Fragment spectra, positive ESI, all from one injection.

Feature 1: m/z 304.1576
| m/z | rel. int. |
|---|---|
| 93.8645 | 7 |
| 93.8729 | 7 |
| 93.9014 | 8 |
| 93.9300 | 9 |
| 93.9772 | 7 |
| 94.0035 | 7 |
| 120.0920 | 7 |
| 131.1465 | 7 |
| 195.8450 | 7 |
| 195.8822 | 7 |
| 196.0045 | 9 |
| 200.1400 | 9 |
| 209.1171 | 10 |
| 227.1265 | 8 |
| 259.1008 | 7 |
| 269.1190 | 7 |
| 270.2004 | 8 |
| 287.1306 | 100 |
Tentative composition C14H26NO4S+. It comes off at 6.0 min.
Peaks: 209.1171 = C12H17O3+ | 227.1265 = C12H19O4+ | 269.1190 = C14H21O3S+ | 287.1306 = C14H23O4S+

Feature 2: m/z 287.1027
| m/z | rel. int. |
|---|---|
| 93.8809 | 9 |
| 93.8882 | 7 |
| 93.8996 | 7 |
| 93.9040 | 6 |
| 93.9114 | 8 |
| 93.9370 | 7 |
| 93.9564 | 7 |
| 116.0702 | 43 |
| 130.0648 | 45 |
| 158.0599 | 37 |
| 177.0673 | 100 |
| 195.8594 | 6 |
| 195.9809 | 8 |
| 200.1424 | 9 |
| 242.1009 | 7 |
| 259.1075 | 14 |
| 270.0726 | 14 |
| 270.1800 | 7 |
Precursor loses CO to 259.1075, C5H7NO3 to 158.0599. It comes off at 5.2 min.

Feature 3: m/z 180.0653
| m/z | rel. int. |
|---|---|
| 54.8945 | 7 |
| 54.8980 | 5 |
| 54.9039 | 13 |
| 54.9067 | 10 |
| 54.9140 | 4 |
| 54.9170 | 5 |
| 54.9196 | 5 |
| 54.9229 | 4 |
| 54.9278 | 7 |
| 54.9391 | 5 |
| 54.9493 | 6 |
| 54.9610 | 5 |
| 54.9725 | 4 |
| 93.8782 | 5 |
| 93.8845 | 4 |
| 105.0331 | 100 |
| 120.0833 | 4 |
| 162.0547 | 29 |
Likely Hippuric acid, O=C(O)CNC(=O)c1ccccc1 or a close isomer (C9H9NO3, [M+H]+). It comes off at 5.2 min.
Peaks: 105.0331 = C7H5O+ | 162.0547 = C9H8NO2+
Possible structures for C9H9NO3 [M+H]+ (probability): Hippuric acid, O=C(O)CNC(=O)c1ccccc1: 36% | other: 64%

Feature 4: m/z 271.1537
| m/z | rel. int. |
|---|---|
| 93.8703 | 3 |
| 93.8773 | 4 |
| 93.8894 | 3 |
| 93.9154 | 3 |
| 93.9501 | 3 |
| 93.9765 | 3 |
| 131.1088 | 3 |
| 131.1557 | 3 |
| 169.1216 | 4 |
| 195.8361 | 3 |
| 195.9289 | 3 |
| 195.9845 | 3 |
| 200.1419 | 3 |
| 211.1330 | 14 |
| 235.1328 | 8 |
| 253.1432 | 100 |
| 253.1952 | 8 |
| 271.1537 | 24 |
Likely formula C14H22O5 ([M+H]+, ion C14H23O5+). It comes off at 6.4 min.
Peaks: 169.1216 = C10H17O2+ | 211.1330 = C12H19O3+ | 235.1328 = C14H19O3+ | 253.1432 = C14H21O4+ | 271.1537 = precursor
Possible structures for C14H22O5 [M+H]+ (probability): CC1CCC2CC(O)OC3OC4(C)CCC1C23OO4: 13% | CC1CCCCC2C(=O)CC(O)C(O)C2CC(=O)O1: 4% | other: 83%

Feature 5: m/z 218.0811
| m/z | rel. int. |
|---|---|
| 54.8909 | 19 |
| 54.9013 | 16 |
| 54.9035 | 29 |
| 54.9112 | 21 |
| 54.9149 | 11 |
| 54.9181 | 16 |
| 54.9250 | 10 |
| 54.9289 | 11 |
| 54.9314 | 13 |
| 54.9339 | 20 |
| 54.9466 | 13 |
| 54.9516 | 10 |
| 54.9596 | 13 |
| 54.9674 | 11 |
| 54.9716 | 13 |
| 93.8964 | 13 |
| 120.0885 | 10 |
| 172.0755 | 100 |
Tentative composition C12H12NO3+. Some main peaks are unassigned, so the spectrum may be mixed. It comes off at 5.6 min.

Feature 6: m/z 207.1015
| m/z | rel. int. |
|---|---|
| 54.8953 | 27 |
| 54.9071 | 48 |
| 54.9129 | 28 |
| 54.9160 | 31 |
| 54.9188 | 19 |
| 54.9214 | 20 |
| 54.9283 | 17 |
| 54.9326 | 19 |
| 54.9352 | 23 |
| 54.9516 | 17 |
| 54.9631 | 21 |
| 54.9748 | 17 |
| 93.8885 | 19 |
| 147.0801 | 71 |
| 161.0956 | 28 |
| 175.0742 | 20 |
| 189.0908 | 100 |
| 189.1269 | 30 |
The ion is C12H15O3+. Some main peaks are unassigned, so the spectrum may be mixed. It comes off at 5.7 min.

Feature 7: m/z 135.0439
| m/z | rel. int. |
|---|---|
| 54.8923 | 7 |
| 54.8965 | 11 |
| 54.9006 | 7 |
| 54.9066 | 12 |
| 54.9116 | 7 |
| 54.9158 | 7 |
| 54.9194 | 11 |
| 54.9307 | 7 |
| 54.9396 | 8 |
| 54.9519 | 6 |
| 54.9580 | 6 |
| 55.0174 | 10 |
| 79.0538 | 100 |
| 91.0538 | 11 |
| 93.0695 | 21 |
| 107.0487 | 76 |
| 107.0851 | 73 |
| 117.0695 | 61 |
Likely formula C8H6O2 ([M+H]+, ion C8H7O2+). Some main peaks are unassigned, so the spectrum may be mixed. It comes off at 6.2 min.

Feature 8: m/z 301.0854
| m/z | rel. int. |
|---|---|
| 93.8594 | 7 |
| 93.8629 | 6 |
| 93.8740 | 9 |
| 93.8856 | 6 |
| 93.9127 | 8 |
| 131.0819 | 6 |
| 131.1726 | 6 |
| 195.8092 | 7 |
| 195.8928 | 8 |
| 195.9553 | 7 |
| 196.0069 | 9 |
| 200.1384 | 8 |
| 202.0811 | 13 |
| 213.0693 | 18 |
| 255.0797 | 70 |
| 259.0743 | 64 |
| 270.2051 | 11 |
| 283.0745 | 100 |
Tentative composition C20H13O3+. It comes off at 5.1 min.
Peaks: 213.0693 = C17H9+ | 255.0797 = C19H11O+ | 259.0743 = C18H11O2+ | 283.0745 = C20H11O2+

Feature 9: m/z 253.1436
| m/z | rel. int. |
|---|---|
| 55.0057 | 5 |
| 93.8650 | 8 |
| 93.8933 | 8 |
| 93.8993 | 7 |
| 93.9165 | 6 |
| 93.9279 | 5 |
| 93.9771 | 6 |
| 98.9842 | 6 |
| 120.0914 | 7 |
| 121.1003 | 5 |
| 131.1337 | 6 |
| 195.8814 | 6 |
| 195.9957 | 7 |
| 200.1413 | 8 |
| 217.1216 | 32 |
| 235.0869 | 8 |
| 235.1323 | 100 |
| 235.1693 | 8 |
Likely formula C14H20O4 ([M+H]+, ion C14H21O4+). It comes off at 6.0 min.
Peaks: 121.1003 = C9H13+ | 217.1216 = C14H17O2+ | 235.1323 = C14H19O3+

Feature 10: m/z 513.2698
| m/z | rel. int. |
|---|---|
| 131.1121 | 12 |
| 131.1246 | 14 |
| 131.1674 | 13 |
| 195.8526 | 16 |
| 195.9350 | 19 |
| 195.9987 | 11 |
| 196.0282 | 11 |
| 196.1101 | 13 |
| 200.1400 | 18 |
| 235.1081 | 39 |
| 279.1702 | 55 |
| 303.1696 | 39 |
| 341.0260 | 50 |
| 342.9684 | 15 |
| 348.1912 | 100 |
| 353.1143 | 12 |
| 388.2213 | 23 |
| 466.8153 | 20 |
Tentative composition C27H37N4O6+. It comes off at 6.3 min.
Peaks: 235.1081 = C12H15N2O3+ | 279.1702 = C15H23N2O3+ | 303.1696 = C17H23N2O3+ | 348.1912 = C18H26N3O4+ | 388.2213 = C21H30N3O4+

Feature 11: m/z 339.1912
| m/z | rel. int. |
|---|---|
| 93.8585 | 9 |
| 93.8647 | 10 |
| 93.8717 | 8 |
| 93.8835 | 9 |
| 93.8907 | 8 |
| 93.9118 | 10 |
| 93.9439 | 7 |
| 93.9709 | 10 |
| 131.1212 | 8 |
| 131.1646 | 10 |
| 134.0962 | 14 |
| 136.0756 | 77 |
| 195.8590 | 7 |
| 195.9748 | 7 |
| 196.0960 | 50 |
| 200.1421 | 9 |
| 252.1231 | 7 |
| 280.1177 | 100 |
Likely formula C17H26N2O5 ([M+H]+, ion C17H27N2O5+). It comes off at 5.4 min.
Peaks: 134.0962 = C9H12N+ | 136.0756 = C8H10NO+ | 196.0960 = C10H14NO3+ | 200.1421 = C14H18N+ | 252.1231 = C13H18NO4+ | 280.1177 = C14H18NO5+

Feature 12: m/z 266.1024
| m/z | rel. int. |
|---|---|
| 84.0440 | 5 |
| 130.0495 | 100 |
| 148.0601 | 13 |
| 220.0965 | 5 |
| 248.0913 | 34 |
Tentatively N-Phenylacetylglutamic acid, O=C(O)CCC(NC(=O)Cc1ccccc1)C(=O)O (C13H15NO5, [M+H]+). Class: Carboxylic acids and derivatives. It comes off at 5.5 min.
Peaks: 84.0440 = C4H6NO+ | 130.0495 = C5H8NO3+ | 148.0601 = C5H10NO4+ | 220.0965 = C12H14NO3+ | 248.0913 = C13H14NO4+
Possible structures for C13H15NO5 [M+H]+ (probability): N-Phenylacetylglutamic acid, O=C(O)CCC(NC(=O)Cc1ccccc1)C(=O)O: 51% | other: 49%

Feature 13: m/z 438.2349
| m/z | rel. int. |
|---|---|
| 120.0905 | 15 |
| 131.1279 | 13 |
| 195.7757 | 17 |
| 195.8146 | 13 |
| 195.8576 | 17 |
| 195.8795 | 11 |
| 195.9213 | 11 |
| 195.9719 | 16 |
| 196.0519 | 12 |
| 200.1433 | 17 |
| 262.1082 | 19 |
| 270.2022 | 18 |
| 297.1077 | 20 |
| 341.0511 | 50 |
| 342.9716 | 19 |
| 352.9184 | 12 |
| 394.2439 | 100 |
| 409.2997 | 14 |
Precursor loses CO2 to 394.2439. It comes off at 5.3 min.

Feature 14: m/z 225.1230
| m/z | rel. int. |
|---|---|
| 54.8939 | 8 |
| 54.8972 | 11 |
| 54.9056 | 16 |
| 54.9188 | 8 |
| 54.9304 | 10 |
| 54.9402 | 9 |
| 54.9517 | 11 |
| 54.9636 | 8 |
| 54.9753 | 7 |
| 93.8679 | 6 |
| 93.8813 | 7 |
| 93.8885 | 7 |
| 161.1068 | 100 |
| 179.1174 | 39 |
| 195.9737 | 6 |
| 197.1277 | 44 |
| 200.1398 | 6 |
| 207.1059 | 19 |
Likely formula C11H16N2O3 ([M+H]+, ion C11H17N2O3+). It comes off at 6.1 min.
Peaks: 161.1068 = C10H13N2+ | 179.1174 = C10H15N2O+ | 197.1277 = C10H17N2O2+

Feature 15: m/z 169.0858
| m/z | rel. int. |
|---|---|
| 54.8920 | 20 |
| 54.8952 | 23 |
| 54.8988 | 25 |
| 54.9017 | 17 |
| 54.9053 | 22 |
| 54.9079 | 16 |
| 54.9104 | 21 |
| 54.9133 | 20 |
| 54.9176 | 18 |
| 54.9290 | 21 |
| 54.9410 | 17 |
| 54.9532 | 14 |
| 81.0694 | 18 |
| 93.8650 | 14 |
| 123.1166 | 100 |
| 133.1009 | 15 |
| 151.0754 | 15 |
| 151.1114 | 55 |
Precursor loses H2O to 151.0754. It comes off at 5.9 min.

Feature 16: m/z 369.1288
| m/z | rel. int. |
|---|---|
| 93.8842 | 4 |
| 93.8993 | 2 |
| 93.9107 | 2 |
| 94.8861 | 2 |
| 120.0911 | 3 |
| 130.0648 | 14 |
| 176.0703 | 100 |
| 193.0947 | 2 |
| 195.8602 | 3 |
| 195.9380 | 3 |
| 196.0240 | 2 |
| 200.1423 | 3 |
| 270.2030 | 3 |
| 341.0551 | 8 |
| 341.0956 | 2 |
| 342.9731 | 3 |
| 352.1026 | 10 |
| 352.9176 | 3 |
Likely formula C16H17NO8 ([M+NH4]+, ion C16H21N2O8+). It comes off at 5.6 min.
Peaks: 130.0648 = C9H8N+ | 176.0703 = C10H10NO2+ | 352.1026 = C16H18NO8+

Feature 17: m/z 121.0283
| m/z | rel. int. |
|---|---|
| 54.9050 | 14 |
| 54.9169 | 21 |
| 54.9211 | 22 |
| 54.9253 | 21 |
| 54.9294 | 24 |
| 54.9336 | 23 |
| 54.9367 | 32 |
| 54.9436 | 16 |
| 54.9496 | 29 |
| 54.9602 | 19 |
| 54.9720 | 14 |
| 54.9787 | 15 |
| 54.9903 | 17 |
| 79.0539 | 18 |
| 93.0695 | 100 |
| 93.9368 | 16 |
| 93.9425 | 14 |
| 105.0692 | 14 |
Tentative composition C7H5O2+. Some main peaks are unassigned, so the spectrum may be mixed. It comes off at 5.7 min.

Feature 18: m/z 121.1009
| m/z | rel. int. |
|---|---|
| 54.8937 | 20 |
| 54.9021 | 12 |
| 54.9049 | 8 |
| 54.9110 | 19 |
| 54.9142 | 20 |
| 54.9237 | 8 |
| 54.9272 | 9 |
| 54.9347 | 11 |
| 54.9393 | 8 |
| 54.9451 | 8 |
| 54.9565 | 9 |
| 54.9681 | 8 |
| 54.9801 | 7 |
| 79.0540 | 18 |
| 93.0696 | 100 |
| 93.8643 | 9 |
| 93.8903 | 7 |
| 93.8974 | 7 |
Tentative composition C9H13+. It comes off at 5.4 min.
Peaks: 79.0540 = C6H7+ | 93.0696 = C7H9+

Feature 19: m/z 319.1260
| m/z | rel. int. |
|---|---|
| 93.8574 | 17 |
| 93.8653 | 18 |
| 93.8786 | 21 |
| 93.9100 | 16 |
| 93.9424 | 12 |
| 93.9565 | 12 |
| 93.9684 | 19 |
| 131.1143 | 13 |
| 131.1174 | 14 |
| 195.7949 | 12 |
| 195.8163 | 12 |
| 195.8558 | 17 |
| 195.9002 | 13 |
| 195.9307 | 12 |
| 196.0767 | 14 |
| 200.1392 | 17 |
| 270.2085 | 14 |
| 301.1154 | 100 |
Precursor loses H2O to 301.1154. It comes off at 5.2 min.

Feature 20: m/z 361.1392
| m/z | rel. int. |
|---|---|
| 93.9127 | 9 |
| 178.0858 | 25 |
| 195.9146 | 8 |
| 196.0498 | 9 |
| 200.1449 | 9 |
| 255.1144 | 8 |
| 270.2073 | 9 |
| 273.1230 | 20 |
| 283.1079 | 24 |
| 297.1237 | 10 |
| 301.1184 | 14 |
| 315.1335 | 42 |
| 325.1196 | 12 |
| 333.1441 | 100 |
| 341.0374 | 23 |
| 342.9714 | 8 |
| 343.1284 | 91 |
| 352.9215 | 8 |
Likely formula C18H20N2O6 ([M+H]+, ion C18H21N2O6+). It comes off at 5.6 min.
Peaks: 178.0858 = C10H12NO2+ | 273.1230 = C15H17N2O3+ | 283.1079 = C16H15N2O3+ | 297.1237 = C17H17N2O3+ | 301.1184 = C16H17N2O4+ | 315.1335 = C17H19N2O4+ | 333.1441 = C17H21N2O5+ | 343.1284 = C18H19N2O5+

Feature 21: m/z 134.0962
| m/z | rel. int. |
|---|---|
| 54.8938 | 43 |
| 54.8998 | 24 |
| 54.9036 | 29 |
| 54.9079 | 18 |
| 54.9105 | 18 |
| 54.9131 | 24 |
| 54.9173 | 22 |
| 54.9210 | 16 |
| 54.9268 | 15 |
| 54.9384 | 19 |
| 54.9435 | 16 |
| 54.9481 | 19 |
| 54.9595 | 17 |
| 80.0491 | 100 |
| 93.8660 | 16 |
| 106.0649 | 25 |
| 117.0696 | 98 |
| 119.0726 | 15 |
Likely formula C9H11N ([M+H]+, ion C9H12N+). Some main peaks are unassigned, so the spectrum may be mixed. It comes off at 6.1 min.

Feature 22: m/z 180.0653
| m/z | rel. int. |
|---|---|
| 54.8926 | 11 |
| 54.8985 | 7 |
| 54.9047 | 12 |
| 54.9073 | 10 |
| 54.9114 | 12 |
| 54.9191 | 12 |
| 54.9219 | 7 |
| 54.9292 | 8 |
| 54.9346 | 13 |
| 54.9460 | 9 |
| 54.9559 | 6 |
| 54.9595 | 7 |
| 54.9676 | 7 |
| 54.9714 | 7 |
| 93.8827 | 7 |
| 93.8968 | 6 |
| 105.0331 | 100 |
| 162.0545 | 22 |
Tentatively Hippuric acid, O=C(O)CNC(=O)c1ccccc1 or a related isomer (C9H9NO3, [M+H]+). It comes off at 6.0 min.
Peaks: 105.0331 = C7H5O+ | 162.0545 = C9H8NO2+

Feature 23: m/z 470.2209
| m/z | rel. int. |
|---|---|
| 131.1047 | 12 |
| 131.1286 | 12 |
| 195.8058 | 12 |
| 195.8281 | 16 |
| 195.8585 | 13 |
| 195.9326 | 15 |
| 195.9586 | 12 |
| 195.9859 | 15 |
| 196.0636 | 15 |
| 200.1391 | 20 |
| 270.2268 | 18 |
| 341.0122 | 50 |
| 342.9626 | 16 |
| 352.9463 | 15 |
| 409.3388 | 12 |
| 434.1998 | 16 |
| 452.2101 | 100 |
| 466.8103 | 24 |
Precursor loses H2O to 452.2101, 2 H2O to 434.1998. It comes off at 5.1 min.

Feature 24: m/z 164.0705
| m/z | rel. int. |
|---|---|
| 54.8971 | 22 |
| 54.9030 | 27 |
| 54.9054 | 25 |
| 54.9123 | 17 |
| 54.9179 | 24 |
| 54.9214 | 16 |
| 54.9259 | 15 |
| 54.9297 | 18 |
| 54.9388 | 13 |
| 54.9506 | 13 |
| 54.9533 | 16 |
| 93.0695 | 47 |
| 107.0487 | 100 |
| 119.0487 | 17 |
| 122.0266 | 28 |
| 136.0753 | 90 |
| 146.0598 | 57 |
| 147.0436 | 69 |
Likely formula C9H9NO2 ([M+H]+, ion C9H10NO2+). It comes off at 5.1 min.
Peaks: 93.0695 = C7H9+ | 107.0487 = C7H7O+ | 119.0487 = C8H7O+ | 136.0753 = C8H10NO+ | 146.0598 = C9H8NO+ | 147.0436 = C9H7O2+

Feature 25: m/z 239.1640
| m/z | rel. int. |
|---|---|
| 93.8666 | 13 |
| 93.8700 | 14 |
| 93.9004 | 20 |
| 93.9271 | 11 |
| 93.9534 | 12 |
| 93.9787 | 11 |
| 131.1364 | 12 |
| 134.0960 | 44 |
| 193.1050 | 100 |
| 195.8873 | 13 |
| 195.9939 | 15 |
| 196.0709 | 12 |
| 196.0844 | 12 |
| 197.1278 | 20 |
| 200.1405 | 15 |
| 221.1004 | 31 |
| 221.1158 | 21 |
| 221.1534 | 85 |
Tentative composition C14H23O3+. Some main peaks are unassigned, so the spectrum may be mixed. It comes off at 6.0 min.

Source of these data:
Sample origin: Homo sapiens
Mass spectrometer: LTQ Orbitrap
Run details: time: 48 h; treatment: bilberry (Vaccinium myrtillus) supplement; material: urine; method: positive ionization, DDA, LTQ Orbitrap
Dataset: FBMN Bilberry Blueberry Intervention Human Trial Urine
